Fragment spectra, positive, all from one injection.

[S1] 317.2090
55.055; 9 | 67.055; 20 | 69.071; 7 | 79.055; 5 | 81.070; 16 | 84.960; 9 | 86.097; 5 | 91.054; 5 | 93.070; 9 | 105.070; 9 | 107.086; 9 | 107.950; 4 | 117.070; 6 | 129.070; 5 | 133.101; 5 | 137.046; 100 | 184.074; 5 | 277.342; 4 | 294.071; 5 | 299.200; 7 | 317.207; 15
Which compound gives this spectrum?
Ion formula C20H29O3+; adduct and structure open. A better scan would help confirm this. Some main peaks are unassigned, so the spectrum may be mixed. RT 310 s.

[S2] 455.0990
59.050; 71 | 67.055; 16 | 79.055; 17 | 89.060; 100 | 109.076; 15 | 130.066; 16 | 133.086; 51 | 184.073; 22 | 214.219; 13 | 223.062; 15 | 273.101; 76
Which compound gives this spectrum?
Small ions: 130.066 C9H8N+, 89.060 C4H9O2+, 79.055 C6H7+, 67.055 C5H7+, 59.050 C3H7O+. Possible markers: 130.066 (indole methylene), 89.060 (polyethylene glycol unit). RT 310 s.

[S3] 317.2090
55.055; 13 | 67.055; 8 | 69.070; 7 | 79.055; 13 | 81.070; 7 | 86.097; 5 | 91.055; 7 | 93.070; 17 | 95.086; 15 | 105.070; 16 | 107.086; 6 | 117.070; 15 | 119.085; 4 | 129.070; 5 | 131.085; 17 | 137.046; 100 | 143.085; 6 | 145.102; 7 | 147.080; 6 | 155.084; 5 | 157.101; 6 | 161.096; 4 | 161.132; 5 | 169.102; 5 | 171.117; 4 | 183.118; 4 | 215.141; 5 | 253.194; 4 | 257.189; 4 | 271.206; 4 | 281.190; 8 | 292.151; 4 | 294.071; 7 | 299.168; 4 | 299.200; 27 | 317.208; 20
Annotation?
Ion formula C20H29O3+; adduct and structure open. A better scan would help confirm this. Estimated probability 0.97. RT 311 s.
Possible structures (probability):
  Prostaglandin J2, CCCCCC(O)C=CC1C(=O)C=CC1CC=CCCCC(=O)O as [M+H-H2O]+: 16%
  Prostaglandin E2, CCCCCC(O)C=CC1C(O)CC(=O)C1CC=CCCCC(=O)O as [M+H-2H2O]+: 10%
  CCCCCC=CCC(O)C=CC1C=CC(=O)C1CCCC(=O)O as [M+H-H2O]+: 8%
  CCCCCC=CCC1C(=O)C=CC1C=CC(O)CCCC(=O)O as [M+H-H2O]+: 4%
  other: 62%

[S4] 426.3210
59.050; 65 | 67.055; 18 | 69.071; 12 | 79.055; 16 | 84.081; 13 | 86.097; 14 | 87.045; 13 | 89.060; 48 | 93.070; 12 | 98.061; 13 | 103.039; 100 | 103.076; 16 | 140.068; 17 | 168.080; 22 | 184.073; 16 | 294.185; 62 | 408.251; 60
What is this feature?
Ion formula C24H44NO5+; adduct and structure open. Class: Steroids and steroid derivatives. A better scan would help confirm this. Estimated probability 0.98. RT 311 s.

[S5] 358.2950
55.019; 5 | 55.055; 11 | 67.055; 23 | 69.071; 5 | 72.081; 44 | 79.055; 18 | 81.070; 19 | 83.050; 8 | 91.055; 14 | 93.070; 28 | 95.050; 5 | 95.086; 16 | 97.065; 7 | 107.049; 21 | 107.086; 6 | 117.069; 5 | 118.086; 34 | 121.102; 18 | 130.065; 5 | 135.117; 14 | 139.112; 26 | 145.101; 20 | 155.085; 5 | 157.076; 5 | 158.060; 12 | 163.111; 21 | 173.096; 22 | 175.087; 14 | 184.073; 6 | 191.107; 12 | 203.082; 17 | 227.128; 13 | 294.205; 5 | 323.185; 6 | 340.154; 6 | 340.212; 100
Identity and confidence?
Ion formula C20H40NO4+; adduct and structure open. A better scan would help confirm this. Estimated probability 0.90. RT 311 s.

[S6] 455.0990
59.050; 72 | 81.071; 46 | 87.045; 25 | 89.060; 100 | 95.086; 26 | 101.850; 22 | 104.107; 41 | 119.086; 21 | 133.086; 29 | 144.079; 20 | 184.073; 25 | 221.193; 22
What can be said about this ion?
Small ions: 119.086 C9H11+, 104.107 C5H14NO+, 95.086 C7H11+, 89.060 C4H9O2+, 87.045 C4H7O2+, 81.071 C6H9+, 59.050 C3H7O+. Possible markers: 104.107 (choline), 89.060 (polyethylene glycol unit). RT 312 s.

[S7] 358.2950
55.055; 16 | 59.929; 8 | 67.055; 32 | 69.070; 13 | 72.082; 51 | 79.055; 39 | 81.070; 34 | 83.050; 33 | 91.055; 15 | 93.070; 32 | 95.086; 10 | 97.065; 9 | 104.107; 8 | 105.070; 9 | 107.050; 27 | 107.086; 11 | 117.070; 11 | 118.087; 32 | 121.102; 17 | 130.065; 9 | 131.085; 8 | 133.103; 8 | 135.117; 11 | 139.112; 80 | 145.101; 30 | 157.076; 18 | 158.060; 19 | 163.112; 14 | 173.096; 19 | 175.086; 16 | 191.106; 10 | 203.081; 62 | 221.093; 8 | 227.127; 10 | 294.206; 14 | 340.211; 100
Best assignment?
Ion formula C20H40NO4+; adduct and structure open. A better scan would help confirm this. Estimated probability 0.90. RT 312 s.

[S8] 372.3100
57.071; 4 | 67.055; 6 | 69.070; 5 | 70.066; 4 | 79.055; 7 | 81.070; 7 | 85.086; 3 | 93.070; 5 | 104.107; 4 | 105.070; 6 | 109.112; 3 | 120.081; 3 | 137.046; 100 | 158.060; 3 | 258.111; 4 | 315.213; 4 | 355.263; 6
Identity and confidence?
Ion formula C21H42NO4+; adduct and structure open. A better scan would help confirm this. RT 312 s.

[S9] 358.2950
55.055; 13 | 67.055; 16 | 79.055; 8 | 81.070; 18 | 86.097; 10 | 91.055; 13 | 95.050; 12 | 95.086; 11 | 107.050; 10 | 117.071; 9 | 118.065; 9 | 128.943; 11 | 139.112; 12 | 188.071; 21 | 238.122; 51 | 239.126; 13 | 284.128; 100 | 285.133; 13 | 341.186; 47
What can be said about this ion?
Ion formula C20H40NO4+; adduct and structure open. A better scan would help confirm this. Some main peaks are unassigned, so the spectrum may be mixed. RT 315 s.

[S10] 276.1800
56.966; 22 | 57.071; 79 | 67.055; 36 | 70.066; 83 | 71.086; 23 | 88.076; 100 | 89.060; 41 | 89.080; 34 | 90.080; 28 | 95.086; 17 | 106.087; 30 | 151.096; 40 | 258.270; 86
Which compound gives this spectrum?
Ion formula C13H26NO5+; adduct and structure open. A better scan would help confirm this. Estimated probability 0.93. RT 315 s.

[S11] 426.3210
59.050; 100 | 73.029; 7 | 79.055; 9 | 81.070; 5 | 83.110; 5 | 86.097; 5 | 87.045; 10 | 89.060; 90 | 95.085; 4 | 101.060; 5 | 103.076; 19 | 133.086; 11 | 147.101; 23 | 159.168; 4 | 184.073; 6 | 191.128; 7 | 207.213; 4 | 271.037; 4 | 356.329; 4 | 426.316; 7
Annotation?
Ion formula probably C24H44NO5+. Estimated probability 0.70. RT 316 s.

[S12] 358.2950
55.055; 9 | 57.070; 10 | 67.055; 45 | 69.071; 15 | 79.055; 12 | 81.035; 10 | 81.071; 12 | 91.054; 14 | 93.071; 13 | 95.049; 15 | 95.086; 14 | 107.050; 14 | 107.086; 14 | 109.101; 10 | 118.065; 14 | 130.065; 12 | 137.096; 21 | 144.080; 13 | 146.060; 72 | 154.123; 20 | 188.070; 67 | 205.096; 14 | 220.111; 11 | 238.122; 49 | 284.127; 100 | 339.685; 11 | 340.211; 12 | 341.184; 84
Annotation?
Ion formula C20H40NO4+; adduct and structure open. A better scan would help confirm this. RT 316 s.

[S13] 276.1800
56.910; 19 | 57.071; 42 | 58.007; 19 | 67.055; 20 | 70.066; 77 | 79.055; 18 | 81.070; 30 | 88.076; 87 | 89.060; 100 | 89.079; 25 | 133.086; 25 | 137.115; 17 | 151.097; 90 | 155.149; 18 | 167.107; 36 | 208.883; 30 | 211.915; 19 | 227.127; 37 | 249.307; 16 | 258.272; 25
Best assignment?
Ion formula probably C13H26NO5+. Estimated probability 0.53. RT 316 s.

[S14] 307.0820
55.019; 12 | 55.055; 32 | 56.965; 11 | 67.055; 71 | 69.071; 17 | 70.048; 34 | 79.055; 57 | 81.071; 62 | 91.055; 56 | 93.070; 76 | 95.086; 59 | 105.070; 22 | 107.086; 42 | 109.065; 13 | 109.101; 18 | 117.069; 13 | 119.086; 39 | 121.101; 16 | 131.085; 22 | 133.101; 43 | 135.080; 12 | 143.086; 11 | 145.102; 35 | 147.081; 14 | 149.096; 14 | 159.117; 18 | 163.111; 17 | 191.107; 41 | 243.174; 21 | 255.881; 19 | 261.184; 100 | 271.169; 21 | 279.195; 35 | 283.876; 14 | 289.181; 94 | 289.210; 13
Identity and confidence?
Ion formula probably C15H15O7+. This spectrum alone may not be enough to confirm it. Estimated probability 0.56. RT 317 s.

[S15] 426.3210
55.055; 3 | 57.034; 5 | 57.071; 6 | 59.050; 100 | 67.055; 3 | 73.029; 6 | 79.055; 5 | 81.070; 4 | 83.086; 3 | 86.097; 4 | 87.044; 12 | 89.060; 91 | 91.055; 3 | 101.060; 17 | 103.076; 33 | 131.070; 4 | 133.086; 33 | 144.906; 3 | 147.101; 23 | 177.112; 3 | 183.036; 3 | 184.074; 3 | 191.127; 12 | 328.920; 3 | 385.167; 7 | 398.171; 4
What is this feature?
Ion formula probably C24H44NO5+. Estimated probability 0.70. RT 317 s.

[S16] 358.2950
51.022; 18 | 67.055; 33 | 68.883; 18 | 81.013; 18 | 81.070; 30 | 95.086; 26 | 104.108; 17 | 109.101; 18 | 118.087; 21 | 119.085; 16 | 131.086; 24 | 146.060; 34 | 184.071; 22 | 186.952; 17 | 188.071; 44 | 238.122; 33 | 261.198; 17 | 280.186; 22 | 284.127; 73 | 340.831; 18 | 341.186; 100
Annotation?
Ion formula probably C20H40NO4+. A better scan would help confirm this. Some main peaks are unassigned, so the spectrum may be mixed. RT 317 s.

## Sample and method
Species: Papio
Instrument: Q Exactive
Preparation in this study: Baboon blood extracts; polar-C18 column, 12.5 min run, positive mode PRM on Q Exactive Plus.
Material: blood
Method: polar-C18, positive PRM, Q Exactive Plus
Title: Massive UTEP BB Pos PRM 04192019
